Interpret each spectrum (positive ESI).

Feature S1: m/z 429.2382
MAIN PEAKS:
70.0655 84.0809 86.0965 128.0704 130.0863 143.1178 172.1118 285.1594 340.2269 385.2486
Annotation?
Tentative composition C24H33N2O5+. Retention time: 4.2 min.
Peak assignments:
- 70.0655 C4H8N+
- 84.0809 C5H10N+
- 86.0965 C5H12N+
- 128.0704 C6H10NO2+
- 130.0863 C6H12NO2+
- 143.1178 C7H15N2O+
- 172.1118 C12H14N+
- 285.1594 C17H21N2O2+
- 340.2269 C22H30NO2+
- 385.2486 C23H33N2O3+

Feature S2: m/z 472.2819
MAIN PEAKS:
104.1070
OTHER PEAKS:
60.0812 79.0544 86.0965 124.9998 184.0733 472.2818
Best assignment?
Candidate ion formulas, none certain: C24H43NO6P+, score 0.68. If right, neutral C24H42NO6P, [M+H]+. If C24H43NO6P+: fragments: 184.0733 C5H15NO4P+, 124.9998 C2H6O4P+, 104.1070 C5H14NO+, 86.0965 C5H12N+, 60.0812 C3H10N+. Retention time: 5.0 min.

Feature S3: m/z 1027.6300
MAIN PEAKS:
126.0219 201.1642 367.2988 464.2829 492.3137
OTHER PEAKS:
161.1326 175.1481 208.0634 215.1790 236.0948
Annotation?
By mass alone: 161.1326 C12H17+. Retention time: 4.9 min.

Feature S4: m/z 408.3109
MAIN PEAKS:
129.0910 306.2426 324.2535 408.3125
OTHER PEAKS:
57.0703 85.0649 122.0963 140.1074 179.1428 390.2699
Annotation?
Tentative composition C24H42NO4+. This scan alone may not settle the call. Retention time: 6.9 min.
Peak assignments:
- 57.0703 C4H9+
- 85.0649 C5H9O+
- 122.0963 C8H12N+
- 129.0910 C7H13O2+
- 140.1074 C8H14NO+
- 179.1428 C12H19O+
- 306.2426 C19H32NO2+
- 324.2535 C19H34NO3+
- 408.3125 C24H42NO4+ (precursor)

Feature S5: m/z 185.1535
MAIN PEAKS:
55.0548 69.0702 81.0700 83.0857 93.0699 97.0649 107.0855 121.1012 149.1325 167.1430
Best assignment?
[M+H]+ of C11H20O2; probably delta-Undecalactone, CCCCCCC1CCCC(=O)O1 or a near isomer. Retention time: 5.6 min.
Peak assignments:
- 55.0548 C4H7+
- 69.0702 C5H9+
- 81.0700 C6H9+
- 83.0857 C6H11+
- 93.0699 C7H9+
- 97.0649 C6H9O+
- 107.0855 C8H11+
- 121.1012 C9H13+
- 149.1325 C11H17+
- 167.1430 C11H19O+
Chance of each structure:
- 0.16 delta-Undecalactone, CCCCCCC1CCCC(=O)O1 as [M+H]+
- 0.06 11-hydroxyundecanoic acid, O=C(O)CCCCCCCCCCO as [M+H-H2O]+
- 0.04 CCCCCCC1(C)CCC(=O)O1 as [M+H]+
- 0.74 not listed

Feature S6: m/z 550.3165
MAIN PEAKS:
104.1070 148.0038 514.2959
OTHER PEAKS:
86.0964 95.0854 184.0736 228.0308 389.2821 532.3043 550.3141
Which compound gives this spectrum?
[M+Na]+ of C28H49NO6S; a weak lead is CC(CCCCC(=O)NCCS(=O)(=O)O)C1CCC2C3C(O)CC4CC(O)CCC4(C)C3CCC12C or something close to it. Retention time: 4.9 min.
Peak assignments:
- 86.0964 C5H12N+
- 104.1070 C5H14NO+
- 184.0736 C10H11NNaO+
- 550.3141 C28H49NNaO6S+ (precursor)
Chance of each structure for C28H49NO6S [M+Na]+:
- 0.26 CC(CCCCC(=O)NCCS(=O)(=O)O)C1CCC2C3C(O)CC4CC(O)CCC4(C)C3CCC12C
- 0.15 Tauro-Obeticholic acid, CCC1C(O)C2C3CCC(C(C)CCC(=O)NCCS(=O)(=O)O)C3(C)CCC2C2(C)CCC(O)CC12
- 0.06 CC(CC(C)C1CCC2C3C(O)C(C)C4CC(O)CCC4(C)C3CCC12C)C(=O)NCCS(=O)(=O)O
- 0.53 not listed

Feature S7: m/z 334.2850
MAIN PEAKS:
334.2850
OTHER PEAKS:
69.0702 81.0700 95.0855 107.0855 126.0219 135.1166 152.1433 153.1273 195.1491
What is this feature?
By mass alone: 153.1273 C10H17O+, 152.1433 C10H18N+, 135.1166 C10H15+, 107.0855 C8H11+, 95.0855 C7H11+, 81.0700 C6H9+, 69.0702 C5H9+. Retention time: 4.2 min.

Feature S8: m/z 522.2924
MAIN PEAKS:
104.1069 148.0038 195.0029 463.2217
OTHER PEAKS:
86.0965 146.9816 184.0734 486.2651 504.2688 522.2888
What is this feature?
By mass alone: 104.1069 C5H14NO+, 86.0965 C5H12N+. Retention time: 5.5 min.

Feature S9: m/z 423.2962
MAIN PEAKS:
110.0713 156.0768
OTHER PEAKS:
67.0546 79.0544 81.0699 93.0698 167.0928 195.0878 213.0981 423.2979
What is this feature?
Likely formula C22H38N4O4 ([M+H]+, ion C22H39N4O4+). Retention time: 5.4 min.
Peak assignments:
- 81.0699 C6H9+
- 93.0698 C7H9+
- 110.0713 C5H8N3+
- 156.0768 C6H10N3O2+
- 195.0878 C8H11N4O2+
- 213.0981 C8H13N4O3+
- 423.2979 C22H39N4O4+ (precursor)
Chance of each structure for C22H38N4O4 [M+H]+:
- 0.13 CCCCCCCCCCCCC(=O)NCCC(=O)NC(Cc1cnc[nH]1)C(=O)O
- 0.06 CCCCCCCCCCCCCC(=O)NCC(=O)NC(Cc1cnc[nH]1)C(=O)O (in silico)
- 0.03 CCCCCCCCCCC(=O)NC(C(=O)NC(Cc1cnc[nH]1)C(=O)O)C(C)C (in silico)
- 0.78 not listed

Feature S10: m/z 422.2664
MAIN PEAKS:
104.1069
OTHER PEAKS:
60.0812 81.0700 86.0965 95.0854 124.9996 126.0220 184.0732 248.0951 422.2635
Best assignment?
Tentative composition C20H41NO6P+. Class: Glycerophospholipids. Retention time: 4.7 min.
Peak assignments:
- 60.0812 C3H10N+
- 86.0965 C5H12N+
- 95.0854 C7H11+
- 104.1069 C5H14NO+
- 124.9996 C2H6O4P+
- 184.0732 C5H15NO4P+
- 422.2635 C20H41NO6P+ (precursor)

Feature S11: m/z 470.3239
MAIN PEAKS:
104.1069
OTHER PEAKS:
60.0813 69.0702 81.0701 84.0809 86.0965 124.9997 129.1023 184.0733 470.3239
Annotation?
Tentative composition C22H49NO7P+. Retention time: 5.3 min.
Peak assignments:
- 86.0965 C5H12N+
- 104.1069 C5H14NO+
- 124.9997 C2H6O4P+
- 184.0733 C5H15NO4P+
- 470.3239 C22H49NO7P+ (precursor)

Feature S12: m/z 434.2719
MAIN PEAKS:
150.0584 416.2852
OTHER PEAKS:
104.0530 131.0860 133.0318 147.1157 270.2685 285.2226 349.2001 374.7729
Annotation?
Composition C25H40NO3S+; not identified further. This scan alone may not settle the call. Retention time: 7.3 min.

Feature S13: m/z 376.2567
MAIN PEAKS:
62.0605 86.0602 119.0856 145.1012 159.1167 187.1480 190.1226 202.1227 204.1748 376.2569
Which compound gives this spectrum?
By mass alone: 159.1167 C12H15+, 145.1012 C11H13+, 119.0856 C9H11+, 86.0602 C4H8NO+, 62.0605 C2H8NO+. Retention time: 7.6 min.

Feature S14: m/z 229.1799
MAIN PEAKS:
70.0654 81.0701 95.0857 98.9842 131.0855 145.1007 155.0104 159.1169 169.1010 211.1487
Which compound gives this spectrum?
By mass alone: 95.0857 C7H11+, 81.0701 C6H9+. Retention time: 6.1 min.

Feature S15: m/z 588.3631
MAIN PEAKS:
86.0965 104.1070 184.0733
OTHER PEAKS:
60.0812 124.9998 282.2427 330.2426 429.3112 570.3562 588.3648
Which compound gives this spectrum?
Tentative composition C28H56NNaO8P+. Another ion of the same compound would help confirm this. Retention time: 6.6 min.
Peak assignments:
- 60.0812 C3H10N+
- 86.0965 C5H12N+
- 104.1070 C5H14NO+
- 282.2427 C17H32NO2+
- 429.3112 C22H47NaO4P+
- 588.3648 C28H56NNaO8P+ (precursor)

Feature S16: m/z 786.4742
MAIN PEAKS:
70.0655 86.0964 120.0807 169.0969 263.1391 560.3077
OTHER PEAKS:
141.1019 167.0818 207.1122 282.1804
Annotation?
By mass alone: 169.0969 C8H13N2O2+, 167.0818 C8H11N2O2+, 141.1019 C7H13N2O+, 120.0807 C8H10N+, 86.0964 C5H12N+, 70.0655 C4H8N+. Retention time: 4.2 min.

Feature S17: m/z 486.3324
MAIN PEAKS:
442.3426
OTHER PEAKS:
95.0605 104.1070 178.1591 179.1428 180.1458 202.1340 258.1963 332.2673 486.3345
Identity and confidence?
Tentative composition C28H44N3O4+. Retention time: 5.5 min.
Peak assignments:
- 95.0605 C5H7N2+
- 104.1070 C5H14NO+
- 178.1591 C12H20N+
- 179.1428 C12H19O+
- 202.1340 C12H16N3+
- 258.1963 C16H24N3+
- 442.3426 C27H44N3O2+
- 486.3345 C28H44N3O4+ (precursor)

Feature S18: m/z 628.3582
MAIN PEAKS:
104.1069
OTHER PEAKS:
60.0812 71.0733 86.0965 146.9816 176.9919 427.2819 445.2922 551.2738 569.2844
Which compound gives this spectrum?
A weak lead: PC 22:2;O, C30H56NO9P, [M+Na]+. Retention time: 5.5 min.
Peak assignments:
- 86.0965 C5H12N+
- 104.1069 C5H14NO+
- 146.9816 C2H5NaO4P+
- 569.2844 C27H47NaO9P+

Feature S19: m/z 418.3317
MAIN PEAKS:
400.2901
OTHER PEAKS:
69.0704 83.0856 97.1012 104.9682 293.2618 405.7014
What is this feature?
Tentative composition C26H44NO3+. Much of the strong signal is not assigned to this ion. Retention time: 7.7 min.

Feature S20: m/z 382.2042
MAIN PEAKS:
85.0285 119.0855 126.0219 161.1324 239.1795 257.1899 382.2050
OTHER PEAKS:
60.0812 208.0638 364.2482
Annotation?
Composition C20H32NO4S+; not identified further. This scan alone may not settle the call. Retention time: 4.2 min.
Peak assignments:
- 60.0812 C3H10N+
- 85.0285 C4H5O2+
- 119.0855 C9H11+
- 126.0219 C2H8NO3S+
- 161.1324 C12H17+
- 208.0638 C7H14NO4S+
- 239.1795 C18H23+
- 257.1899 C18H25O+
- 382.2050 C20H32NO4S+ (precursor)

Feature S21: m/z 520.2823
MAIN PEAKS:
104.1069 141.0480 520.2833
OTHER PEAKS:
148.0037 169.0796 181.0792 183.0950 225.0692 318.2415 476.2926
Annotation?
Losses from the precursor: CO2 to 476.2926. By mass alone: 104.1069 C5H14NO+. Retention time: 4.9 min.

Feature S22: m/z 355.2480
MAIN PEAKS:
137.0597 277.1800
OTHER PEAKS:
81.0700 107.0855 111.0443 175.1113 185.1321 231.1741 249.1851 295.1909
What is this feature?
Likely formula C20H34O5 ([M+H]+, ion C20H35O5+). Retention time: 7.2 min.
Peak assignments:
- 81.0700 C6H9+
- 107.0855 C8H11+
- 111.0443 C6H7O2+
- 137.0597 C8H9O2+
- 175.1113 C12H15O+
- 185.1321 C14H17+
- 249.1851 C16H25O2+
- 277.1800 C17H25O3+
- 295.1909 C17H27O4+

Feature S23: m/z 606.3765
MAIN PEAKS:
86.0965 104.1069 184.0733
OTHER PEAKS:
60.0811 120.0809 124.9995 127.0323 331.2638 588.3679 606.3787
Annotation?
Candidate ion formulas, none certain: C30H57NO9P+, score 0.87; C35H53NNaO6+, score 0.12. If right, neutral C30H56NO9P, [M+H]+. If C30H57NO9P+: peaks explained: 588.3679 C30H55NO8P+, 184.0733 C5H15NO4P+, 124.9995 C2H6O4P+, 104.1069 C5H14NO+, 86.0965 C5H12N+, 60.0811 C3H10N+. Retention time: 4.7 min.

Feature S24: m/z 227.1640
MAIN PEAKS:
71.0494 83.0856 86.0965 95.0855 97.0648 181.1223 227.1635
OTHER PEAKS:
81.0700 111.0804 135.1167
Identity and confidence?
Losses from the precursor: C2H6O to 181.1223. By mass alone: 135.1167 C10H15+, 111.0804 C7H11O+, 97.0648 C6H9O+, 95.0855 C7H11+, 83.0856 C6H11+, 81.0700 C6H9+, 71.0494 C4H7O+. Retention time: 4.2 min.

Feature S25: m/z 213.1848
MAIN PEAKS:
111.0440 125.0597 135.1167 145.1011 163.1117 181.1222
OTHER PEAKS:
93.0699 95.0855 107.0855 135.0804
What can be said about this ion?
Tentative composition C13H25O2+. Retention time: 5.7 min.

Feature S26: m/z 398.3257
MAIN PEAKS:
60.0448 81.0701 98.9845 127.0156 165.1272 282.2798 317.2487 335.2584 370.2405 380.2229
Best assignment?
By mass alone: 165.1272 C11H17O+, 81.0701 C6H9+, 60.0448 C2H6NO+. Retention time: 6.8 min.

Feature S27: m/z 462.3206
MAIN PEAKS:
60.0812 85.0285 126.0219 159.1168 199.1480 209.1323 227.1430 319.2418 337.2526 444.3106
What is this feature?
Composition C27H44NO5+; not identified further. This scan alone may not settle the call. Retention time: 5.1 min.
Peak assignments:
- 60.0812 C3H10N+
- 85.0285 C4H5O2+
- 159.1168 C12H15+
- 199.1480 C15H19+
- 209.1323 C16H17+
- 227.1430 C16H19O+
- 319.2418 C24H31+
- 337.2526 C24H33O+
- 444.3106 C27H42NO4+

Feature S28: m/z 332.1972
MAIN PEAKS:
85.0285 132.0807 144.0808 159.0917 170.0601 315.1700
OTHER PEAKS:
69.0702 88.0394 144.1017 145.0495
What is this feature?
[M+H]+ of C18H25N3O3; probably COC(=O)C(CC(C)C)NC(=O)C(N)Cc1c[nH]c2ccccc12 or a near isomer. Retention time: 4.1 min.
Peak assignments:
- 69.0702 C5H9+
- 85.0285 C4H5O2+
- 88.0394 C3H6NO2+
- 132.0807 C9H10N+
- 144.0808 C10H10N+
- 144.1017 C7H14NO2+
- 159.0917 C10H11N2+
- 170.0601 C11H8NO+
- 315.1700 C18H23N2O3+
Chance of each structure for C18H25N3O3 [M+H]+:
- 0.71 COC(=O)C(CC(C)C)NC(=O)C(N)Cc1c[nH]c2ccccc12
- 0.29 not listed

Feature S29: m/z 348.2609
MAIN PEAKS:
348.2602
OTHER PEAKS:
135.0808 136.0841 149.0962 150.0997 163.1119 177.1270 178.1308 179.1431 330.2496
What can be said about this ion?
Losses from the precursor: H2O to 330.2496. By mass alone: 135.0808 C9H11O+. Retention time: 7.6 min.

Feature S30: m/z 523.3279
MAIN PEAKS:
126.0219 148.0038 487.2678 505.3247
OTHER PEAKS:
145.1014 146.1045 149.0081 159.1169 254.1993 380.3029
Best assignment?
Tentative composition C29H48NO5S+. The selected precursor is its M+1 isotope peak. Retention time: 4.7 min.

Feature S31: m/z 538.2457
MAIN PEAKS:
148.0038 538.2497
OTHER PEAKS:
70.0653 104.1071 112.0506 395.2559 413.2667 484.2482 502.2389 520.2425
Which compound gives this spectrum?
By mass alone: 112.0506 C4H6N3O+, 104.1071 C5H14NO+, 70.0653 C4H8N+. Retention time: 4.4 min.

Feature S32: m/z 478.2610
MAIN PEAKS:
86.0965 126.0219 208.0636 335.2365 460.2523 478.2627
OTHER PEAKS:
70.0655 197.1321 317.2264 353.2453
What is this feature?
Likely formula C26H43NO7S ([M+H-2H2O]+, ion C26H40NO5S+). Retention time: 4.2 min.
Peak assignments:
- 70.0655 C4H8N+
- 86.0965 C5H12N+
- 126.0219 C2H8NO3S+
- 197.1321 C15H17+
- 208.0636 C7H14NO4S+
- 317.2264 C24H29+
- 335.2365 C24H31O+
- 460.2523 C26H38NO4S+
- 478.2627 C26H40NO5S+ (precursor)
Chance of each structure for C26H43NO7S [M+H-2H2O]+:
- 0.12 7-oxo-taurodeoxycholate, CC(CCC(=O)NCCS(=O)(=O)O)C1CCC2C3C(=O)CC4CC(O)CCC4(C)C3CC(O)C12C
- 0.88 not listed

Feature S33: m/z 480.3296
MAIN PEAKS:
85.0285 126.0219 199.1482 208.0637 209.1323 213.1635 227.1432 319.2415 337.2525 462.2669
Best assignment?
Tentative composition C27H46NO6+. Retention time: 4.7 min.
Peak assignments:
- 85.0285 C4H5O2+
- 199.1482 C15H19+
- 209.1323 C16H17+
- 213.1635 C16H21+
- 227.1432 C16H19O+
- 319.2415 C24H31+
- 337.2525 C24H33O+

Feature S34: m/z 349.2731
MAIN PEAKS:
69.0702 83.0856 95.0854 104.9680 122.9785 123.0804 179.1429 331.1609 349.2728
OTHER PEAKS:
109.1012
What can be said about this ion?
Tentative composition C22H37O3+. Retention time: 4.6 min.
Peak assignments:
- 69.0702 C5H9+
- 83.0856 C6H11+
- 95.0854 C7H11+
- 109.1012 C8H13+
- 123.0804 C8H11O+
- 179.1429 C12H19O+
- 349.2728 C22H37O3+ (precursor)

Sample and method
Source given for the study: environmental samples
Instrument: Q Exactive
Study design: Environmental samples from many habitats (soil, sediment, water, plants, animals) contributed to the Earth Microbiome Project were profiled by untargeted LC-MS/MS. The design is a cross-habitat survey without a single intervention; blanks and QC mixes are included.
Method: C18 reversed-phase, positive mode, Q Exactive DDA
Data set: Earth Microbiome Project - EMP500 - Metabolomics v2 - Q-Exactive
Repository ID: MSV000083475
